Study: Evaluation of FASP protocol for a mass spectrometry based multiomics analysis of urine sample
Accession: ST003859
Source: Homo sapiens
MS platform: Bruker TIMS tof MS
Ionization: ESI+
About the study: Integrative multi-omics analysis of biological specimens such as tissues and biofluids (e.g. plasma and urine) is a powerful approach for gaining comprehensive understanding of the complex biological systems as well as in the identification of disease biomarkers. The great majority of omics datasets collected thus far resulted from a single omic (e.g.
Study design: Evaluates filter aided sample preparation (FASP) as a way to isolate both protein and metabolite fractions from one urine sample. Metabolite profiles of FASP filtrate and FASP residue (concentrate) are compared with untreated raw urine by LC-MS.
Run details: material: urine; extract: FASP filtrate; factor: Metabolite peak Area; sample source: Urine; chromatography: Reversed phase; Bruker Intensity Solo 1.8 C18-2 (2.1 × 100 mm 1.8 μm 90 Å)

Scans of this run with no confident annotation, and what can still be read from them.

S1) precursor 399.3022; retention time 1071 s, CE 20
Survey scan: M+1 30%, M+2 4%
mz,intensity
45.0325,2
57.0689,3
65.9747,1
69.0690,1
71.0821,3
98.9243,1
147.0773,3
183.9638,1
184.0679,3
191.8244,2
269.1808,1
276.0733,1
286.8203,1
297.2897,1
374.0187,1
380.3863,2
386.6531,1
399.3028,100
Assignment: Small ions: 69.0690 C5H9+, 57.0689 C4H9+, 45.0325 C2H5O+.

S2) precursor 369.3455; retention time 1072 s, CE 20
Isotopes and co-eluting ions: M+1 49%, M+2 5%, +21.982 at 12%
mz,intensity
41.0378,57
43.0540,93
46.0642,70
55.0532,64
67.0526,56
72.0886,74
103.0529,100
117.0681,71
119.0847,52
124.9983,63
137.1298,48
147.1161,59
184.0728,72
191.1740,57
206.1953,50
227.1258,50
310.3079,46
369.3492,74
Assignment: Small ions: 55.0532 C4H7+, 46.0642 C2H8N+, 43.0540 C3H7+, 41.0378 C3H5+.

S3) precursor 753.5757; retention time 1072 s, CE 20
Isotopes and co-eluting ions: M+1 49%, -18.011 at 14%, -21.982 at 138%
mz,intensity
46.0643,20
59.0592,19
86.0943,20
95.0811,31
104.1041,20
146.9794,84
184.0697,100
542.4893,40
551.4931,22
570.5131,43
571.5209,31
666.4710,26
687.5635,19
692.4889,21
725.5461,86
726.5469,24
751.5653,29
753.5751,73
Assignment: Neutral losses: C2H4 to 725.5461. Small ions: 86.0943 C5H12N+, 59.0592 C2H7N2+, 46.0643 C2H8N+.

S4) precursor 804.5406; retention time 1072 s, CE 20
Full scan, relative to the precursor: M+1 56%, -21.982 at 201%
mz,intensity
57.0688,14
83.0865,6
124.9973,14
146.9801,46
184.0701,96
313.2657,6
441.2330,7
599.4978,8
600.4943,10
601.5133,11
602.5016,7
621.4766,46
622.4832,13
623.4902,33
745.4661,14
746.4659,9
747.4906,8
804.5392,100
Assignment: C46H79NO8P+; most likely C46H78NO8P as [M+H]+. No structure assigned.
Peak assignments: 57.0688: C4H9+; 83.0865: C6H11+; 124.9973: C2H6O4P+; 746.4659: C42H69NO8P+ loss of C4H10; 747.4906: C43H72O8P+ loss of C3H7N

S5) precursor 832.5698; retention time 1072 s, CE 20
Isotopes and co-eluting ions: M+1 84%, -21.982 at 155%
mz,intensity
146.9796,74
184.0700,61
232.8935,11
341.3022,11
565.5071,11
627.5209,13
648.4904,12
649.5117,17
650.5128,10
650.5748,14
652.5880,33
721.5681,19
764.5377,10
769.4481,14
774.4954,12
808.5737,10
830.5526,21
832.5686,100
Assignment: Ion formula probably C46H84NNaO8P+. This scan alone may not settle the call.
Peak assignments: 146.9796: C2H5NaO4P+; 341.3022: C21H41O3+; 774.4954: C42H74NNaO8P+ loss of C4H10; 832.5686: C46H84NNaO8P+ (precursor)

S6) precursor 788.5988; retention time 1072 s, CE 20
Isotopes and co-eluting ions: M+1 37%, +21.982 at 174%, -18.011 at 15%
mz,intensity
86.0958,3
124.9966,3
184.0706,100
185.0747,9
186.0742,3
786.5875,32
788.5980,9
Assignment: Ion formula probably C44H85NO8P+. The selected precursor is its M+2 isotope peak.

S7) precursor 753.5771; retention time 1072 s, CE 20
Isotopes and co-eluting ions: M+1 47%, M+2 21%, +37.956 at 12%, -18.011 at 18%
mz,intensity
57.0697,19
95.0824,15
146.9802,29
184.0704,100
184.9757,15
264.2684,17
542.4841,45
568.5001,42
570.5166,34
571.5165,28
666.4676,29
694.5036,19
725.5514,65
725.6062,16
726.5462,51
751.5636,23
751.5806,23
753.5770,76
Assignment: Ion formula probably C41H83N2NaO6P+. This ion alone may not settle the call.
Peak assignments: 57.0697: C4H9+; 264.2684: C18H34N+; 694.5036: C38H74NNaO6P+ loss of C3H9N; 725.5514: C39H79N2NaO6P+ loss of C2H4; 753.5770: C41H83N2NaO6P+ (precursor)

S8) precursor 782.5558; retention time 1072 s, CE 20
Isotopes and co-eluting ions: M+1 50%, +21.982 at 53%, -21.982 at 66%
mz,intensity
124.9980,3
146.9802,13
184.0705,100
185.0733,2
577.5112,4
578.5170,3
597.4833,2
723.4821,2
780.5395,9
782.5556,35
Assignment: Ion formula probably C44H81NO8P+. Likely class: Glycerophospholipids.
Peak assignments: 184.0705: C5H15NO4P+

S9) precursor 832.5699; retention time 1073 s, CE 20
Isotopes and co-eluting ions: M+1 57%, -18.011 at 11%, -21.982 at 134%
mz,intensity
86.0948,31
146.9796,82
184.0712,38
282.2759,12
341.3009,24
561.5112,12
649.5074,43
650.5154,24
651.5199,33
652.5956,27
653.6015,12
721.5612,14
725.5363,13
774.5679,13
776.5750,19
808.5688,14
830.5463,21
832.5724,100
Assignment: Ion formula probably C46H84NNaO8P+. This scan alone may not settle the call.
Peak assignments: 86.0948: C5H12N+; 146.9796: C2H5NaO4P+; 282.2759: C18H36NO+; 341.3009: C21H41O3+; 832.5724: C46H84NNaO8P+ (precursor)

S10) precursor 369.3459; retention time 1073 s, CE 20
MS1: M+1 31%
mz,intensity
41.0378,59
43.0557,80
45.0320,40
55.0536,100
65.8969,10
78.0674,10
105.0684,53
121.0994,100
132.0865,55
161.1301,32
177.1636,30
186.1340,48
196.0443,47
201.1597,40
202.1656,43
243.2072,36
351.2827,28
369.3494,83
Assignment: Tentative formulas, best first: C22H45N2O2+, score 0.61; C27H45+, score 0.18. Top candidate: [M+H]+ of C22H44N2O2. If C22H45N2O2+: fragment formulas: 243.2072 C13H27N2O2+, 201.1597 C10H21N2O2+, 177.1636 C13H21+, 161.1301 C12H17+, 121.0994 C9H13+, 105.0684 C8H9+, 55.0536 C4H7+, 45.0320 C2H5O+, 43.0557 C3H7+, 41.0378 C3H5+.

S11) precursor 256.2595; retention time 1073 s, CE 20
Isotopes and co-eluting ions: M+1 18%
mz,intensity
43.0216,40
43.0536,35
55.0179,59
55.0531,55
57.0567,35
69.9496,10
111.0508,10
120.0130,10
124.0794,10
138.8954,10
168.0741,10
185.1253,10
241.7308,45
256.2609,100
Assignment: Ion formula C16H34NO+; adduct and structure open. This scan alone may not settle the call.
Peak assignments: 43.0536: C3H7+; 55.0179: C3H3O+; 55.0531: C4H7+; 256.2609: C16H34NO+ (precursor)

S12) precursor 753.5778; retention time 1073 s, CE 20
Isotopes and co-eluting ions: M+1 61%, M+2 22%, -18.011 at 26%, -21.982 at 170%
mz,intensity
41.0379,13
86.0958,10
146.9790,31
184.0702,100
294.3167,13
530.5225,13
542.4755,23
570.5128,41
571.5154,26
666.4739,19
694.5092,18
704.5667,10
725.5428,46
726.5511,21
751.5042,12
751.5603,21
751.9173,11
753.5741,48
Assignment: Ion formula probably C41H83N2NaO6P+. This ion alone may not settle the call.

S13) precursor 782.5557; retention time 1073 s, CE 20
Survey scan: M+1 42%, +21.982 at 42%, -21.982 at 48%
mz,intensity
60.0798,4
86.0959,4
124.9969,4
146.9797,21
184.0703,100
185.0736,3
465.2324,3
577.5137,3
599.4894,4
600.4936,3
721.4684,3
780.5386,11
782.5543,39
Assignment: Ion formula probably C44H81NO8P+.
Peak assignments: 184.0703: C5H15NO4P+

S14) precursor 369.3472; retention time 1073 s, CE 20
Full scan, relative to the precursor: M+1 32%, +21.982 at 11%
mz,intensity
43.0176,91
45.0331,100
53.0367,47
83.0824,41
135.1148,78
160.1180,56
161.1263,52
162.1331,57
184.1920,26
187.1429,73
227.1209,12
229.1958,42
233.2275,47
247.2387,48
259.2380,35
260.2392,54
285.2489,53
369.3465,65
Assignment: Tentative formulas, best first: C22H45N2O2+, score 0.21. Small ions: 45.0331 C2H5O+, 43.0176 C2H3O+.

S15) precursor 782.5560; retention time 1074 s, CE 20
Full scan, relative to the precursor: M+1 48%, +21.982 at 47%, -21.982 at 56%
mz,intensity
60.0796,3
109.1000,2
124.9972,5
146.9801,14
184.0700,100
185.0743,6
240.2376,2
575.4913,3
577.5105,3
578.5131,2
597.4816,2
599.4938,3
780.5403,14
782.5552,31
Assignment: Ion formula probably C44H81NO8P+.

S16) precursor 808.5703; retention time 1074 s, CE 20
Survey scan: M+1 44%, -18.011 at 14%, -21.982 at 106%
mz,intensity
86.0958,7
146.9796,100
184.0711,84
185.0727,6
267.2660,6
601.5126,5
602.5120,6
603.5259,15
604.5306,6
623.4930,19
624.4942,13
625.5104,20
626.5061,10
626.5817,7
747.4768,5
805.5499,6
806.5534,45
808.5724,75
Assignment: Ion formula probably C44H84NNaO8P+. This ion alone may not settle the call.
Peak assignments: 86.0958: C5H12N+; 146.9796: C2H5NaO4P+; 267.2660: C18H35O+; 808.5724: C44H84NNaO8P+ (precursor)

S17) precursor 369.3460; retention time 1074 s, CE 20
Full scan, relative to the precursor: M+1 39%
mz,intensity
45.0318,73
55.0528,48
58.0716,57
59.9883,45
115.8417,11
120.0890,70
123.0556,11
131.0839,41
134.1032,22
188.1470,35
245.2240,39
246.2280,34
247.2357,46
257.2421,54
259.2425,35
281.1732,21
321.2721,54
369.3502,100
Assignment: Small ions: 55.0528 C4H7+, 45.0318 C2H5O+.

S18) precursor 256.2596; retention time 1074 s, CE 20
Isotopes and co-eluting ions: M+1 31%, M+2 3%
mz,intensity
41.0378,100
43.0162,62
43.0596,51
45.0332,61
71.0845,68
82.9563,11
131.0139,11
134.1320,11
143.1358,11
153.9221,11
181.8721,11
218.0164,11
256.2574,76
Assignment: Tentative formulas, best first: C16H34NO+, score 0.37. Small ions: 71.0845 C5H11+, 45.0332 C2H5O+, 43.0162 C2H3O+, 41.0378 C3H5+.

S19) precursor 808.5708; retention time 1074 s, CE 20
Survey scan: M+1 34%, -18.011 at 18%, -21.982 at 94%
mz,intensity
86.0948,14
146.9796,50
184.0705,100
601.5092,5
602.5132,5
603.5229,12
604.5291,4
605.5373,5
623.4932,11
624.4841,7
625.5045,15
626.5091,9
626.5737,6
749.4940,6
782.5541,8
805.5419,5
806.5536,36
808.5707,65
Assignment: Ion formula probably C44H84NNaO8P+. This ion alone may not settle the call.
Peak assignments: 86.0948: C5H12N+; 146.9796: C2H5NaO4P+; 782.5541: C42H82NNaO8P+ loss of C2H2; 808.5707: C44H84NNaO8P+ (precursor)

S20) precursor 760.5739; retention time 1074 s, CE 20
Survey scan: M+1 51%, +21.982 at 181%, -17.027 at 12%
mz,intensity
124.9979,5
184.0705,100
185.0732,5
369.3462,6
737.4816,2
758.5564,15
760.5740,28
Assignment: Probably PC 34:2, C42H80NO8P, as [M+H]+. The selected precursor is its M+2 isotope peak.

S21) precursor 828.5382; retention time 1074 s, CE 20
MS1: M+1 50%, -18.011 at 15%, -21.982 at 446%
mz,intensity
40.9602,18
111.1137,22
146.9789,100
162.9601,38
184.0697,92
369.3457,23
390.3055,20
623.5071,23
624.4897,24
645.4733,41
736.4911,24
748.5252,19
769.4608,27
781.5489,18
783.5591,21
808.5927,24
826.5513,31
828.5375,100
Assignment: Neutral losses: C3H9N to 769.4608.

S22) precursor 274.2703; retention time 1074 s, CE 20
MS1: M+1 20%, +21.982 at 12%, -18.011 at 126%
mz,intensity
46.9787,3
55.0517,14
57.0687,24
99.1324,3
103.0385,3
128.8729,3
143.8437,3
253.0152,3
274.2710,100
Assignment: Ion formula C16H36NO2+; adduct and structure open. This scan alone may not settle the call.

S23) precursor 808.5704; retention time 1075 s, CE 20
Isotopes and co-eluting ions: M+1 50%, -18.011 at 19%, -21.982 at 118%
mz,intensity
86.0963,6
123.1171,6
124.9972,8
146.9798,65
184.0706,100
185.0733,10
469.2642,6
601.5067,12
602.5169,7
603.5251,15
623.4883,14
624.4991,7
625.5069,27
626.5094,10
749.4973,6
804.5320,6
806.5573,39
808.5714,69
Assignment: Ion formula probably C44H84NNaO8P+. This ion alone may not settle the call.
Peak assignments: 86.0963: C5H12N+; 123.1171: C9H15+; 146.9798: C2H5NaO4P+; 749.4973: C41H75NaO8P+ loss of C3H9N; 808.5714: C44H84NNaO8P+ (precursor)

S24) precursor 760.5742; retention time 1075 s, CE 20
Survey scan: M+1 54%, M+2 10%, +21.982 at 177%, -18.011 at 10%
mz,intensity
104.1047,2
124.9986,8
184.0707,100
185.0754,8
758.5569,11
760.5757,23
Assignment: Probably PC 34:2, C42H80NO8P, as [M+H]+. The selected precursor is its M+2 isotope peak.

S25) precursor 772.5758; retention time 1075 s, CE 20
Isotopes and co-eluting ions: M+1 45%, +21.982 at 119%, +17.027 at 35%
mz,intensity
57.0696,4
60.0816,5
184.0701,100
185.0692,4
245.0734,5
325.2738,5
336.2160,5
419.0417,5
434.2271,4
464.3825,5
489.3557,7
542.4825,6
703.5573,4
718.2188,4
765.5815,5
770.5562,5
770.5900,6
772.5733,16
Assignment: Ion formula probably C43H83NO8P+.
Peak assignments: 57.0696: C4H9+; 60.0816: C3H10N+; 325.2738: C20H37O3+; 336.2160: C19H30NO4+; 434.2271: C20H37NO7P+; 464.3825: C25H55NO4P+; 703.5573: C40H80O7P+ loss of C3H3NO; 772.5733: C43H83NO8P+ (precursor)
